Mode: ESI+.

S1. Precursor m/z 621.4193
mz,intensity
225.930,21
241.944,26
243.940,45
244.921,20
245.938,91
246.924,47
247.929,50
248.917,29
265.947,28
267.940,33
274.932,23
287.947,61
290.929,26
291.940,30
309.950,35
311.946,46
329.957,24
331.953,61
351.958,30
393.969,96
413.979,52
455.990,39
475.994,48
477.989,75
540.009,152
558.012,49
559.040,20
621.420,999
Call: The ion is C30H62NaO11+. This ion alone may not settle the call. tR 292 s.

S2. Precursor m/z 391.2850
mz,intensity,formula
95.086,36,
119.087,47,C9H11+
121.101,27,
135.081,27,
135.118,31,
145.103,47,
147.115,28,
149.132,28,
159.116,65,C12H15+
165.124,43,
181.123,32,
199.148,58,C15H19+
213.162,42,C16H21+
223.151,44,
241.158,33,
241.194,27,
245.192,25,
247.169,27,
261.183,27,
319.241,47,C24H31+ loss of H8O4
337.252,320,C24H33O+ loss of 3 H2O
338.260,64,
355.264,999,C24H35O2+ loss of 2 H2O
356.266,260,
373.275,727,C24H37O3+ loss of H2O
374.276,165,
375.275,34,
391.287,117,C24H39O4+ precursor
Call: [M+H-H2O]+ of C24H40O5; probably cholic acid, CC(CCC(=O)O)C1CCC2C3C(O)CC4CC(O)CCC4(C)C3CC(O)C12C or a near isomer. Likely class: Steroids and steroid derivatives. tR 293 s.
Ranked candidates: cholic acid, CC(CCC(=O)O)C1CCC2C3C(O)CC4CC(O)CCC4(C)C3CC(O)C12C as [M+H-H2O]+ (0.35) | CC(CCC(=O)O)C1CCC2C3CCC4CC(O)CCC4(C)C34OC4CC12C as [M+H]+ (0.04) | 3beta-Hydroxy-11-oxo-5beta-cholan-24-oic Acid, CC(CCC(=O)O)C1CCC2C3CCC4CC(O)CCC4(C)C3C(=O)CC12C as [M+H]+ (0.04) | CC(CCC(=O)O)C1CCC2C3C(O)CC4CC(O)CCC4(C)C3C(O)CC12C as [M+H-H2O]+ (0.04) | 3alpha,12alpha,15alpha-Trihydroxy-5beta-cholan-24-oic Acid, CC(CCC(=O)O)C1CC(O)C2C3CCC4CC(O)CCC4(C)C3CC(O)C12C as [M+H-H2O]+ (0.04) | none of these (0.49)

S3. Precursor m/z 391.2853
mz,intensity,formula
95.085,30,
145.103,40,
147.120,73,
157.102,27,
159.115,55,
161.133,58,C12H17+
171.114,32,
173.131,30,
175.155,32,
185.132,28,
199.151,45,
201.163,32,
207.135,37,
213.164,35,
217.162,31,
225.164,30,
241.159,51,
247.176,29,
254.202,32,
261.186,34,
319.245,77,
337.254,263,C24H33O+ loss of 3 H2O
338.251,63,
355.263,999,C24H35O2+ loss of 2 H2O
356.265,192,
357.272,48,
373.274,642,C24H37O3+ loss of H2O
374.279,198,
Call: [M+H-H2O]+ of C24H40O5; probably cholic acid, CC(CCC(=O)O)C1CCC2C3C(O)CC4CC(O)CCC4(C)C3CC(O)C12C or a near isomer. Likely class: Steroids and steroid derivatives. tR 294 s.
Ranked candidates: cholic acid, CC(CCC(=O)O)C1CCC2C3C(O)CC4CC(O)CCC4(C)C3CC(O)C12C as [M+H-H2O]+ (0.35) | CC(CCC(=O)O)C1CCC2C3CCC4CC(O)CCC4(C)C34OC4CC12C as [M+H]+ (0.04) | 3beta-Hydroxy-11-oxo-5beta-cholan-24-oic Acid, CC(CCC(=O)O)C1CCC2C3CCC4CC(O)CCC4(C)C3C(=O)CC12C as [M+H]+ (0.04) | CC(CCC(=O)O)C1CCC2C3C(O)CC4CC(O)CCC4(C)C3C(O)CC12C as [M+H-H2O]+ (0.04) | 3alpha,12alpha,15alpha-Trihydroxy-5beta-cholan-24-oic Acid, CC(CCC(=O)O)C1CC(O)C2C3CCC4CC(O)CCC4(C)C3CC(O)C12C as [M+H-H2O]+ (0.04) | none of these (0.49)

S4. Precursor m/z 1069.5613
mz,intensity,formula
127.038,140,C6H7O3+
141.019,73,C6H5O4+
145.050,298,C6H9O4+
147.066,88,C6H11O4+
203.181,78,
217.195,88,C16H25+
229.193,80,C17H25+
309.120,85,C12H21O9+
365.320,80,C27H41+
405.353,246,C30H45+
406.358,84,
423.364,999,C30H47O+
424.365,300,
441.376,86,C30H49O2+
549.397,80,
567.407,560,
568.408,223,
581.386,66,
585.415,170,
599.394,117,C36H55O7+
725.430,76,
743.438,188,
744.442,100,
761.452,186,
762.458,75,
923.501,165,C48H75O17+
924.508,81,
1069.561,253,C54H85O21+ precursor
Call: Tentatively Soyasaponin bg, CC1=C(O)C(=O)CC(OC2CC(C)(C)CC3C4=CCC5C6(C)CCC(OC7OC(C(=O)O)C(O)C(O)C7OC7OC(CO)C(O)C(O)C7OC7OC(C)C(O)C(O)C7O)C(C)(CO)C6CCC5(C)C4(C)CCC23C)O1 or a related isomer (C54H84O21, [M+H]+). tR 295 s.
Ranked candidates for C54H84O21 [M+H]+: Soyasaponin bg, CC1=C(O)C(=O)CC(OC2CC(C)(C)CC3C4=CCC5C6(C)CCC(OC7OC(C(=O)O)C(O)C(O)C7OC7OC(CO)C(O)C(O)C7OC7OC(C)C(O)C(O)C7O)C(C)(CO)C6CCC5(C)C4(C)CCC23C)O1 (0.68) | none of these (0.32)

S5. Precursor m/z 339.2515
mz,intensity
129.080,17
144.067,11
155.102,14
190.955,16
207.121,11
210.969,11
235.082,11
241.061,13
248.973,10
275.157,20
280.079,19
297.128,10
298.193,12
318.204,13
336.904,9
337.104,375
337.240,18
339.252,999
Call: Tentative composition C18H36NaO4+. A better scan would help confirm this. tR 295 s.

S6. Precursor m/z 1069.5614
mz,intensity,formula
127.040,119,C6H7O3+
129.055,107,C6H9O3+
141.018,75,C6H5O4+
145.050,359,C6H9O4+
147.063,92,
189.165,102,C14H21+
201.162,135,C15H21+
203.180,143,C15H23+
217.194,110,C16H25+
405.350,279,C30H45+
406.355,77,
423.362,999,C30H47O+
424.366,342,
549.392,75,
567.405,572,
568.410,183,
581.389,108,
585.418,211,
599.395,152,C36H55O7+
725.428,126,
731.479,87,
743.439,168,
744.441,112,
761.454,195,C35H69O17+
762.451,136,
923.504,195,C48H75O17+
924.513,88,
1069.558,319,C54H85O21+ precursor
Call: Tentatively Soyasaponin bg, CC1=C(O)C(=O)CC(OC2CC(C)(C)CC3C4=CCC5C6(C)CCC(OC7OC(C(=O)O)C(O)C(O)C7OC7OC(CO)C(O)C(O)C7OC7OC(C)C(O)C(O)C7O)C(C)(CO)C6CCC5(C)C4(C)CCC23C)O1 or a related isomer (C54H84O21, [M+H]+). tR 296 s.
Ranked candidates for C54H84O21 [M+H]+: Soyasaponin bg, CC1=C(O)C(=O)CC(OC2CC(C)(C)CC3C4=CCC5C6(C)CCC(OC7OC(C(=O)O)C(O)C(O)C7OC7OC(CO)C(O)C(O)C7OC7OC(C)C(O)C(O)C7O)C(C)(CO)C6CCC5(C)C4(C)CCC23C)O1 (0.69) | none of these (0.31)

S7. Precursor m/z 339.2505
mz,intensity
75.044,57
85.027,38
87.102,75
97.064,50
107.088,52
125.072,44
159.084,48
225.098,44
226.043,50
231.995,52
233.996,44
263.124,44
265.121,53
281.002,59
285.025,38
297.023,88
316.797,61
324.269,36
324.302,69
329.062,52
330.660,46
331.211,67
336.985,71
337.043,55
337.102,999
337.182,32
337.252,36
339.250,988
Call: Tentative composition C18H36NaO4+. A better scan would help confirm this. tR 296 s.

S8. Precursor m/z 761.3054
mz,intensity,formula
175.148,40,C13H19+
180.104,45,
196.106,27,
206.058,21,
212.126,28,
222.087,22,
225.104,35,
239.118,69,C15H15N2O+
241.133,110,C15H17N2O+
242.142,28,
269.142,20,
270.108,29,
272.697,20,
284.110,25,
297.083,20,
299.138,503,C17H19N2O3+
300.142,151,
301.150,67,
431.197,21,
450.124,20,
457.166,32,
475.111,87,
475.172,999,
476.180,184,
477.170,42,
583.263,51,
759.277,65,
761.298,44,C39H45N4O12+ precursor
Call: Tentatively C=CC1=C(C)C(=Cc2[nH]c(Cc3[nH]c(C=C4NC(=O)C(C)=C4C=C)c(C)c3CCC(=O)O)c(CCC(=O)OC3C(O)OC(C(=O)O)C(O)C3O)c2C)NC1=O or a related isomer (C39H44N4O12, [M+H]+). Likely class: Tetrapyrroles and derivatives. tR 296 s.
Ranked candidates for C39H44N4O12 [M+H]+: Bilirubin glucuronide, C=CC1=C(C)C(=Cc2[nH]c(Cc3[nH]c(C=C4NC(=O)C(C)=C4C=C)c(C)c3CCC(=O)O)c(CCC(=O)OC3OC(C(=O)O)C(O)C(O)C3O)c2C)NC1=O (0.22) | mono(glucosyluronic acid)bilirubin, C=CC1=C(C)C(=Cc2[nH]c(Cc3[nH]c(C=C4NC(=O)C(C)=C4C=C)c(C)c3CCC(=O)OC3OC(C(=O)O)C(O)C(O)C3O)c(CCC(=O)O)c2C)NC1=O (0.13) | C=CC1=C(C)C(=Cc2[nH]c(Cc3[nH]c(C=C4NC(=O)C(C)=C4C=C)c(C)c3CCC(=O)O)c(CCC(=O)OC3C(O)OC(C(=O)O)C(O)C3O)c2C)NC1=O (0.12) | C=CC1=C(C)C(=Cc2[nH]c(Cc3[nH]c(C=C4NC(=O)C(C)=C4C=C)c(C)c3CCC(=O)OC3C(O)C(O)OC(C(=O)O)C3O)c(CCC(=O)O)c2C)NC1=O (0.04) | C=CC1=C(C)C(=Cc2[nH]c(Cc3[nH]c(C=C4NC(=O)C(C)=C4C=C)c(C)c3CCC(=O)O)c(CCC(=O)OC3C(O)C(O)OC(C(=O)O)C3O)c2C)NC1=O (0.03) | none of these (0.46)

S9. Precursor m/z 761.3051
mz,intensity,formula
160.072,21,
184.079,31,
211.121,21,
219.989,28,
225.106,64,
226.113,23,
240.125,46,C12H18NO4+
241.132,119,
250.794,22,
271.144,36,
285.126,26,
299.139,559,C17H19N2O3+
300.142,106,
301.146,26,
341.151,26,
423.387,31,
457.150,33,
475.034,24,
475.088,47,
475.172,999,
476.177,233,
477.173,44,
583.217,28,
583.249,47,
585.275,33,
743.331,31,
759.292,57,
761.302,198,C39H45N4O12+ precursor
Call: Tentatively C=CC1=C(C)C(=Cc2[nH]c(Cc3[nH]c(C=C4NC(=O)C(C)=C4C=C)c(C)c3CCC(=O)O)c(CCC(=O)OC3C(O)OC(C(=O)O)C(O)C3O)c2C)NC1=O or a related isomer (C39H44N4O12, [M+H]+). Likely class: Tetrapyrroles and derivatives. tR 297 s.
Ranked candidates for C39H44N4O12 [M+H]+: Bilirubin glucuronide, C=CC1=C(C)C(=Cc2[nH]c(Cc3[nH]c(C=C4NC(=O)C(C)=C4C=C)c(C)c3CCC(=O)O)c(CCC(=O)OC3OC(C(=O)O)C(O)C(O)C3O)c2C)NC1=O (0.22) | mono(glucosyluronic acid)bilirubin, C=CC1=C(C)C(=Cc2[nH]c(Cc3[nH]c(C=C4NC(=O)C(C)=C4C=C)c(C)c3CCC(=O)OC3OC(C(=O)O)C(O)C(O)C3O)c(CCC(=O)O)c2C)NC1=O (0.13) | C=CC1=C(C)C(=Cc2[nH]c(Cc3[nH]c(C=C4NC(=O)C(C)=C4C=C)c(C)c3CCC(=O)O)c(CCC(=O)OC3C(O)OC(C(=O)O)C(O)C3O)c2C)NC1=O (0.12) | C=CC1=C(C)C(=Cc2[nH]c(Cc3[nH]c(C=C4NC(=O)C(C)=C4C=C)c(C)c3CCC(=O)OC3C(O)C(O)OC(C(=O)O)C3O)c(CCC(=O)O)c2C)NC1=O (0.04) | C=CC1=C(C)C(=Cc2[nH]c(Cc3[nH]c(C=C4NC(=O)C(C)=C4C=C)c(C)c3CCC(=O)O)c(CCC(=O)OC3C(O)C(O)OC(C(=O)O)C3O)c2C)NC1=O (0.03) | none of these (0.46)

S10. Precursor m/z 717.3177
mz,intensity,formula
95.886,56,
194.880,60,
211.094,76,C6H15N2O6+
225.019,54,
247.060,52,
267.060,52,C11H11N2O6+
271.140,116,
285.119,62,
299.140,999,C17H19N2O3+
300.140,169,
358.869,64,
411.076,68,
425.014,54,
431.177,178,
435.125,52,C28H19O5+
436.850,54,
443.061,70,
465.126,54,C19H21N4O10+
475.171,60,C23H27N2O9+
521.356,56,
547.999,54,
566.718,56,
585.261,227,C34H37N2O7+
586.297,122,
598.103,62,
634.310,56,C35H44N3O8+ loss of C3HNO2
635.150,64,
697.064,76,
Call: Tentative composition C38H45N4O10+. A better scan would help confirm this. tR 298 s.
Ranked candidates for C38H44N4O10 [M+H]+: C=CC1=C(C)C(=Cc2[nH]c(Cc3[nH]c(C=C4NC(=O)C(C)=C4C=C)c(C)c3CCC(=O)O)c(CCC(=O)OC3OCC(O)C(O)C3O)c2C)NC1=O (0.25) | C=CC1=C(C)C(=Cc2[nH]c(Cc3[nH]c(C=C4NC(=O)C(C)=C4C=C)c(C)c3CCC(=O)O)c(CCC(=O)OC3C(O)OCC(O)C3O)c2C)NC1=O (in silico) (0.03) | none of these (0.72)

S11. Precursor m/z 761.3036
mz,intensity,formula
229.129,22,
238.107,25,
240.130,29,
241.134,62,C15H17N2O+
242.137,34,
245.133,20,
271.141,26,
284.107,34,
299.139,564,C17H19N2O3+
300.143,123,
439.358,23,
457.164,48,
475.116,34,
475.173,999,
476.177,270,
477.169,50,
523.032,21,
583.260,24,
585.244,31,
585.282,29,
759.289,27,
761.301,112,C39H45N4O12+ precursor
Call: Tentatively C=CC1=C(C)C(=Cc2[nH]c(Cc3[nH]c(C=C4NC(=O)C(C)=C4C=C)c(C)c3CCC(=O)O)c(CCC(=O)OC3C(O)OC(C(=O)O)C(O)C3O)c2C)NC1=O or a related isomer (C39H44N4O12, [M+H]+). Likely class: Tetrapyrroles and derivatives. tR 298 s.
Ranked candidates for C39H44N4O12 [M+H]+: Bilirubin glucuronide, C=CC1=C(C)C(=Cc2[nH]c(Cc3[nH]c(C=C4NC(=O)C(C)=C4C=C)c(C)c3CCC(=O)O)c(CCC(=O)OC3OC(C(=O)O)C(O)C(O)C3O)c2C)NC1=O (0.22) | mono(glucosyluronic acid)bilirubin, C=CC1=C(C)C(=Cc2[nH]c(Cc3[nH]c(C=C4NC(=O)C(C)=C4C=C)c(C)c3CCC(=O)OC3OC(C(=O)O)C(O)C(O)C3O)c(CCC(=O)O)c2C)NC1=O (0.13) | C=CC1=C(C)C(=Cc2[nH]c(Cc3[nH]c(C=C4NC(=O)C(C)=C4C=C)c(C)c3CCC(=O)O)c(CCC(=O)OC3C(O)OC(C(=O)O)C(O)C3O)c2C)NC1=O (0.12) | C=CC1=C(C)C(=Cc2[nH]c(Cc3[nH]c(C=C4NC(=O)C(C)=C4C=C)c(C)c3CCC(=O)OC3C(O)C(O)OC(C(=O)O)C3O)c(CCC(=O)O)c2C)NC1=O (0.04) | C=CC1=C(C)C(=Cc2[nH]c(Cc3[nH]c(C=C4NC(=O)C(C)=C4C=C)c(C)c3CCC(=O)O)c(CCC(=O)OC3C(O)C(O)OC(C(=O)O)C3O)c2C)NC1=O (0.03) | none of these (0.46)

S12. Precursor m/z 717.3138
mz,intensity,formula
169.070,45,
212.126,109,C6H18N3O5+
239.119,52,C15H15N2O+
257.142,43,
280.001,48,
286.131,45,C13H20NO6+
299.140,999,C17H19N2O3+
300.143,343,
316.940,59,
318.887,61,
337.102,88,
338.904,43,
342.168,64,
369.097,55,
374.130,64,C25H16N3O+
413.179,43,
431.182,259,C22H27N2O7+
432.179,113,
449.104,50,
450.696,64,
466.896,43,
467.173,45,
491.112,52,C25H19N2O9+
533.211,46,C26H33N2O10+
585.260,186,
616.088,43,
647.186,52,
715.129,52,
Call: Tentative composition C38H45N4O10+. A better scan would help confirm this. tR 298 s.
Ranked candidates for C38H44N4O10 [M+H]+: C=CC1=C(C)C(=Cc2[nH]c(Cc3[nH]c(C=C4NC(=O)C(C)=C4C=C)c(C)c3CCC(=O)O)c(CCC(=O)OC3OCC(O)C(O)C3O)c2C)NC1=O (0.25) | none of these (0.75)

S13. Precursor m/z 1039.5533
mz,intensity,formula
85.028,111,C4H5O2+
127.040,281,C6H7O3+
129.054,166,C6H9O3+
145.050,456,C6H9O4+
147.067,149,
161.133,165,C12H17+
175.148,107,C13H19+
177.161,159,
189.164,159,C14H21+
201.162,243,
217.194,151,C16H25+
227.182,105,
279.111,115,
405.351,195,C30H45+
423.362,999,C30H47O+
424.361,375,
441.374,190,C30H49O2+
550.406,105,
567.407,704,
568.403,379,
585.426,165,C29H61O11+
586.420,245,
599.413,103,
725.425,134,C42H61O10+
731.472,266,C42H67O10+
743.442,251,
744.443,147,
761.421,136,C34H65O18+
Call: [M+H]+ of C53H82O20; probably 3-Rha(1-2)Ara(1-2)GluA-22-DDMP Soyasaponenol B (NMR), CC1=C(O)C(=O)CC(OC2CC(C)(C)CC3C4=CCC5C6(C)CCC(OC7OC(C(=O)O)C(O)C(O)C7OC7OCC(O)C(O)C7OC7OC(C)C(O)C(O)C7O)C(C)(CO)C6CCC5(C)C4(C)CCC23C)O1 or a near isomer. Likely class: Organooxygen compounds. tR 299 s.
Ranked candidates for C53H82O20 [M+H]+: 3-Rha(1-2)Ara(1-2)GluA-22-DDMP Soyasaponenol B (NMR), CC1=C(O)C(=O)CC(OC2CC(C)(C)CC3C4=CCC5C6(C)CCC(OC7OC(C(=O)O)C(O)C(O)C7OC7OCC(O)C(O)C7OC7OC(C)C(O)C(O)C7O)C(C)(CO)C6CCC5(C)C4(C)CCC23C)O1 (0.77) | none of these (0.23)

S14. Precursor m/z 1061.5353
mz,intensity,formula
137.021,44,C5H6NaO3+
148.068,41,
167.033,43,C6H8NaO4+
170.978,44,C2H3O9+
175.138,43,
189.149,50,C10H21O3+
199.019,41,
217.032,41,C6H10NaO7+
229.107,56,C11H17O5+
301.092,239,
349.073,72,
415.111,74,
468.516,38,
477.126,257,
478.120,71,
495.137,38,
572.953,41,
575.008,40,
668.133,50,
709.979,38,
761.359,38,
763.065,38,
907.621,41,
913.009,44,
986.489,62,
988.029,58,
1059.022,120,
1061.534,999,C53H82NaO20+ precursor
Call: Tentative composition C53H82NaO20+. A better scan would help confirm this. tR 299 s.
Ranked candidates for C53H82O20 [M+Na]+: 3-Rha(1-2)Ara(1-2)GluA-22-DDMP Soyasaponenol B (NMR), CC1=C(O)C(=O)CC(OC2CC(C)(C)CC3C4=CCC5C6(C)CCC(OC7OC(C(=O)O)C(O)C(O)C7OC7OCC(O)C(O)C7OC7OC(C)C(O)C(O)C7O)C(C)(CO)C6CCC5(C)C4(C)CCC23C)O1 (0.18) | none of these (0.82)

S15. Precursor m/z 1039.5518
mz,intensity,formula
85.031,82,
127.039,243,C6H7O3+
129.054,87,C6H9O3+
141.018,103,C6H5O4+
145.049,487,C6H9O4+
147.066,152,C6H11O4+
189.163,126,C14H21+
201.166,132,
203.180,125,C15H23+
205.157,83,C14H21O+
217.194,128,C16H25+
279.111,111,
405.351,183,C30H45+
406.356,107,
423.363,999,C30H47O+
424.367,441,
441.370,139,C30H49O2+
567.406,785,
568.406,326,
582.384,116,
585.412,214,C36H57O6+
587.430,83,C36H59O6+
599.400,100,C29H59O12+
726.423,84,
731.469,136,C42H67O10+
743.441,221,
761.450,168,
893.490,95,C47H73O16+
Call: [M+H]+ of C53H82O20; probably 3-Rha(1-2)Ara(1-2)GluA-22-DDMP Soyasaponenol B (NMR), CC1=C(O)C(=O)CC(OC2CC(C)(C)CC3C4=CCC5C6(C)CCC(OC7OC(C(=O)O)C(O)C(O)C7OC7OCC(O)C(O)C7OC7OC(C)C(O)C(O)C7O)C(C)(CO)C6CCC5(C)C4(C)CCC23C)O1 or a near isomer. Likely class: Organooxygen compounds. tR 300 s.
Ranked candidates for C53H82O20 [M+H]+: 3-Rha(1-2)Ara(1-2)GluA-22-DDMP Soyasaponenol B (NMR), CC1=C(O)C(=O)CC(OC2CC(C)(C)CC3C4=CCC5C6(C)CCC(OC7OC(C(=O)O)C(O)C(O)C7OC7OCC(O)C(O)C7OC7OC(C)C(O)C(O)C7O)C(C)(CO)C6CCC5(C)C4(C)CCC23C)O1 (0.80) | none of these (0.20)

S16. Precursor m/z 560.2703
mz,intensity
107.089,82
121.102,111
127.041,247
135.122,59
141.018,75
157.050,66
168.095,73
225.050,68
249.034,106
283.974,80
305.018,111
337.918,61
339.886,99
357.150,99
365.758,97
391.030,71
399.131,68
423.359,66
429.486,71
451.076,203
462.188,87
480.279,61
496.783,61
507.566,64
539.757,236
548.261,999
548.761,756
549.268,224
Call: Tentative composition C26H42NO12+. Some main peaks are unassigned, so the spectrum may be mixed. tR 301 s.

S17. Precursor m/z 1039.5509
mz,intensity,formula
111.045,83,C6H7O2+
127.036,90,
141.020,100,C6H5O4+
145.050,287,C6H9O4+
147.066,92,C6H11O4+
163.148,61,C12H19+
201.166,73,
217.195,99,C16H25+
279.107,75,C11H19O8+
287.073,68,
366.324,74,
405.353,226,C30H45+
406.350,73,
423.364,999,C30H47O+
424.371,209,
425.374,83,
549.397,92,
567.413,319,
568.406,149,
581.388,62,
585.410,213,
599.396,64,
725.427,76,
731.471,80,C42H67O10+
743.436,117,C42H63O11+
744.450,102,
761.447,148,C42H65O12+
762.455,97,
Call: [M+H]+ of C53H82O20; probably 3-Rha(1-2)Ara(1-2)GluA-22-DDMP Soyasaponenol B (NMR), CC1=C(O)C(=O)CC(OC2CC(C)(C)CC3C4=CCC5C6(C)CCC(OC7OC(C(=O)O)C(O)C(O)C7OC7OCC(O)C(O)C7OC7OC(C)C(O)C(O)C7O)C(C)(CO)C6CCC5(C)C4(C)CCC23C)O1 or a near isomer. Likely class: Organooxygen compounds. tR 301 s.
Ranked candidates for C53H82O20 [M+H]+: 3-Rha(1-2)Ara(1-2)GluA-22-DDMP Soyasaponenol B (NMR), CC1=C(O)C(=O)CC(OC2CC(C)(C)CC3C4=CCC5C6(C)CCC(OC7OC(C(=O)O)C(O)C(O)C7OC7OCC(O)C(O)C7OC7OC(C)C(O)C(O)C7O)C(C)(CO)C6CCC5(C)C4(C)CCC23C)O1 (0.79) | none of these (0.21)

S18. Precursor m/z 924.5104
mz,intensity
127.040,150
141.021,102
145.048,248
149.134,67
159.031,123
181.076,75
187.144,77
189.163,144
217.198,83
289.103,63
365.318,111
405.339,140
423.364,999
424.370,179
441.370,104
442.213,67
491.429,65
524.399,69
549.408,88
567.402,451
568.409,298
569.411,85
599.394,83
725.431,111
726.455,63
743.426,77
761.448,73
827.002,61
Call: By mass alone: 149.134 C11H17+. tR 305 s.

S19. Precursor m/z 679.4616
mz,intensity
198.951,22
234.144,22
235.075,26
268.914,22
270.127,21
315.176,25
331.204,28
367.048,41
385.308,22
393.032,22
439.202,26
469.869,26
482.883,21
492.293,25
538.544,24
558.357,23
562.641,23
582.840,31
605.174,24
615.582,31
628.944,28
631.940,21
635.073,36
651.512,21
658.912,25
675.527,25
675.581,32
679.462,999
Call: Tentative composition C33H68NaO12+. This ion alone may not settle the call. tR 306 s.

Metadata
Organism: Homo sapiens
Mass spectrometer: impact
Sample metadata: clinical group: healthy; extract: ethanol-water (9:1); material: feces; method: C18 reverse phase, ESI positive, Maxis Impact HD; time: day 2
Title: Malawi Legume Study
Repository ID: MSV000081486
